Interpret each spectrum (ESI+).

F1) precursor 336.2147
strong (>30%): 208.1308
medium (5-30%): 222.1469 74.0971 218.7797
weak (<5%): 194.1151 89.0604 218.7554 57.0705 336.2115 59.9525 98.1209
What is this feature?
By mass alone: 74.0971 C4H12N+. Formula candidates: C17H31NNaO4+ (score 0.19, explains 75%). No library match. Eluted at 572 s.

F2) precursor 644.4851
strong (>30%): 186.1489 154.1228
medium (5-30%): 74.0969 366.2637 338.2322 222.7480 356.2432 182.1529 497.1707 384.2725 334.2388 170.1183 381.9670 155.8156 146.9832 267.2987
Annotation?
By mass alone: 170.1183 C9H16NO2+, 154.1228 C9H16NO+, 74.0969 C4H12N+. No formula scored well. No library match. Eluted at 528 s.

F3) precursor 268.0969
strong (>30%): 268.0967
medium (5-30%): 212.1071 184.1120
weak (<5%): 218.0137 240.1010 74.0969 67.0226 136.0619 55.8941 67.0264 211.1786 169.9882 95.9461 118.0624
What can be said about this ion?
Best ion formula, uncertain: C16H14NO3+. This scan alone may not settle the call. Eluted at 542 s.
Structure candidates for C16H15NO4 [M+H-H2O]+, most likely first: Coumarin 343, O=C(O)c1cc2cc3c4c(c2oc1=O)CCCN4CCC3 0.30 | something else 0.70
Peaks: 184.1120 C13H14N+ (C3O3 lost) | 212.1071 C14H14NO+ (C2O2 lost) | 268.0967 precursor

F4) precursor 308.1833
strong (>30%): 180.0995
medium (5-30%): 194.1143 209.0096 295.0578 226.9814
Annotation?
Best ion formula, uncertain: C15H27NNaO4+. Eluted at 512 s.
Peaks: 180.0995 C8H15NNaO2+

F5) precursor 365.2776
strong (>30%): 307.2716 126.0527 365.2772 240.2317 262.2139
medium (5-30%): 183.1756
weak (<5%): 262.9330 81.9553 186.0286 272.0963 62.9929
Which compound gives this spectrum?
Ion formula C19H38N2NaO3+; adduct and structure open. Eluted at 460 s.

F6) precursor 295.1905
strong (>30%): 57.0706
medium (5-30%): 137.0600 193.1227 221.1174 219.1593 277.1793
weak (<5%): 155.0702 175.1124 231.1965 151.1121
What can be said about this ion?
Tentatively CC(C)(C)C1=CC(O)(CCC(=O)O)C=C(C(C)(C)C)C1=O or a related isomer (C17H26O4, [M+H]+). Eluted at 463 s.
Structure candidates for C17H26O4 [M+H]+, most likely first: CC(C)(C)C1=CC(O)(CCC(=O)O)C=C(C(C)(C)C)C1=O 0.24 | something else 0.76
Peaks: 57.0706 C4H9+ | 137.0600 C8H9O2+ | 155.0702 C8H11O3+ | 193.1227 C12H17O2+ | 219.1593 C11H23O4+ (C6H4 lost) | 221.1174 C13H17O3+ (C4H10O lost)

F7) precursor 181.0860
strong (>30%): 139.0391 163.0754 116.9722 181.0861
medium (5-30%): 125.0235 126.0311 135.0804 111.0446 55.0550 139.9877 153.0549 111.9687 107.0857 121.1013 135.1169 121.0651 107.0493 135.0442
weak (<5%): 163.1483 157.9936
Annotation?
Ion C10H13O3+, likely [M+H]+ of C10H12O3; structure open. Eluted at 488 s.
Peaks: 55.0550 C4H7+ | 107.0493 C7H7O+ (C3H6O2 lost) | 107.0857 C8H11+ (C2H2O3 lost) | 111.0446 C6H7O2+ (C4H6O lost) | 121.0651 C8H9O+ (C2H4O2 lost) | 125.0235 C6H5O3+ (C4H8 lost) | 126.0311 C6H6O3+• | 135.0442 C8H7O2+ (C2H6O lost) | 135.0804 C9H11O+ (CH2O2 lost) | 139.0391 C7H7O3+ (C3H6 lost) | 153.0549 C8H9O3+ (C2H4 lost) | 163.0754 C10H11O2+ (H2O lost) | 181.0861 precursor

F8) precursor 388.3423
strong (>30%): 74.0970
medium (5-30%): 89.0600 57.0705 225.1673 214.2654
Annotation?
Best ion formula, uncertain: C22H46NO4+. Eluted at 547 s.
Peaks: 57.0705 C4H9+ | 74.0970 C4H12N+

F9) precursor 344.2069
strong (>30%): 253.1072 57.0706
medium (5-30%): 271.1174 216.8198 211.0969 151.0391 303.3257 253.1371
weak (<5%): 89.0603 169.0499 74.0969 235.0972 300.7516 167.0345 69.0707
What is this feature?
Best ion formula, uncertain: C17H30NO6+. Much of the strong signal is not assigned to this ion. Eluted at 519 s.

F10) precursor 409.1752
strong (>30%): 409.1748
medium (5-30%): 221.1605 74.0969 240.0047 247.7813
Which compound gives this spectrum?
Best ion formula, uncertain: C21H31KNaO4+. Another ion of the same compound would help confirm this. Eluted at 545 s.

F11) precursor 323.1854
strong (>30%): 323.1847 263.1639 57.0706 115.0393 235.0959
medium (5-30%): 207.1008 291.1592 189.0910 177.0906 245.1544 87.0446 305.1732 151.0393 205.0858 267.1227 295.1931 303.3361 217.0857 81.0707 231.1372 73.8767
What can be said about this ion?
Ion C18H27O5+, likely [M+H]+ of C18H26O5; structure open. Eluted at 475 s.
Peaks: 57.0706 C4H9+ | 81.0707 C6H9+ | 87.0446 C4H7O2+ | 115.0393 C5H7O3+ | 151.0393 C8H7O3+ | 177.0906 C11H13O2+ | 189.0910 C12H13O2+ | 205.0858 C12H13O3+ | 245.1544 C16H21O2+ (C2H6O3 lost) | 267.1227 C14H19O5+ (C4H8 lost) | 291.1592 C17H23O4+ (CH4O lost) | 323.1847 precursor

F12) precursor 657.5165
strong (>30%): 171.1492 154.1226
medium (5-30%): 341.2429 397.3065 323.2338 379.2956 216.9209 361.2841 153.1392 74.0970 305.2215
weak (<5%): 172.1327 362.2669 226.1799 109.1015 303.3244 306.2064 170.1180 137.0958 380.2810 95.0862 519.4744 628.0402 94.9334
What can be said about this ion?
By mass alone: 171.1492 C9H19N2O+, 154.1226 C9H16NO+, 153.1392 C9H17N2+, 74.0970 C4H12N+. No formula scored well. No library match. Eluted at 481 s.

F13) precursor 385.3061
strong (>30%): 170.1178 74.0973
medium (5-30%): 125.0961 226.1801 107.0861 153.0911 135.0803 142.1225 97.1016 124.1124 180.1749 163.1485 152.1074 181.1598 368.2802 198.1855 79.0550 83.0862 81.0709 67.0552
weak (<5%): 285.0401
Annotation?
Best ion formula, uncertain: C21H41N2O4+. Eluted at 517 s.
Peaks: 67.0552 C5H7+ | 74.0973 C4H12N+ | 79.0550 C6H7+ | 81.0709 C6H9+ | 83.0862 C6H11+ | 97.1016 C7H13+ | 107.0861 C8H11+ | 124.1124 C8H14N+ | 125.0961 C8H13O+ | 135.0803 C9H11O+ | 142.1225 C8H16NO+ | 152.1074 C9H14NO+ | 153.0911 C9H13O2+ | 163.1485 C12H19+ | 170.1178 C9H16NO2+ | 180.1749 C12H22N+ | 181.1598 C12H21O+ | 198.1855 C12H24NO+ | 226.1801 C13H24NO2+ | 368.2802 C21H38NO4+ (NH3 lost)

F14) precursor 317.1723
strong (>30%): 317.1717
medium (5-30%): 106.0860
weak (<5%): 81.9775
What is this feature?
Ion formula C17H26NaO4+; adduct and structure open. Another ion of the same compound would help confirm this. Eluted at 511 s.

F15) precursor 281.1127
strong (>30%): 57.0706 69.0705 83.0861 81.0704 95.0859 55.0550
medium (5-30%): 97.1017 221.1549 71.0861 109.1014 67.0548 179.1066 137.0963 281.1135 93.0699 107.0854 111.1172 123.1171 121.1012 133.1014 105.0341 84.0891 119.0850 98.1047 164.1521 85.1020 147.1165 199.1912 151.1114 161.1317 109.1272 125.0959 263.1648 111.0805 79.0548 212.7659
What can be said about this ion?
By mass alone: 137.0963 C9H13O+, 123.1171 C9H15+, 121.1012 C9H13+, 111.1172 C8H15+, 111.0805 C7H11O+, 109.1014 C8H13+, 107.0854 C8H11+, 97.1017 C7H13+, 95.0859 C7H11+, 93.0699 C7H9+, 83.0861 C6H11+, 81.0704 C6H9+, 79.0548 C6H7+, 71.0861 C5H11+, 69.0705 C5H9+, 67.0548 C5H7+. No formula scored well. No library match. Eluted at 573 s.

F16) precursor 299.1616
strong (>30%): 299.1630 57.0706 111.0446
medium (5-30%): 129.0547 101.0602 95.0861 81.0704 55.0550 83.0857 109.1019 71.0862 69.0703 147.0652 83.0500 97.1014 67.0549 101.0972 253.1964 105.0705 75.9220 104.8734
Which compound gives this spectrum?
Best ion formula, uncertain: C12H28O6P+. May be an in-source fragment. Eluted at 603 s.
Peaks: 55.0550 C4H7+ | 57.0706 C4H9+ | 67.0549 C5H7+ | 69.0703 C5H9+ | 71.0862 C5H11+ | 81.0704 C6H9+ | 83.0500 C5H7O+ | 83.0857 C6H11+ | 95.0861 C7H11+ | 97.1014 C7H13+ | 101.0602 C5H9O2+ | 101.0972 C6H13O+ | 105.0705 C8H9+ | 109.1019 C8H13+ | 111.0446 C6H7O2+ | 129.0547 C6H9O3+ | 299.1630 precursor

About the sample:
MS platform: Q Exactive HF
Run type: blank
Study: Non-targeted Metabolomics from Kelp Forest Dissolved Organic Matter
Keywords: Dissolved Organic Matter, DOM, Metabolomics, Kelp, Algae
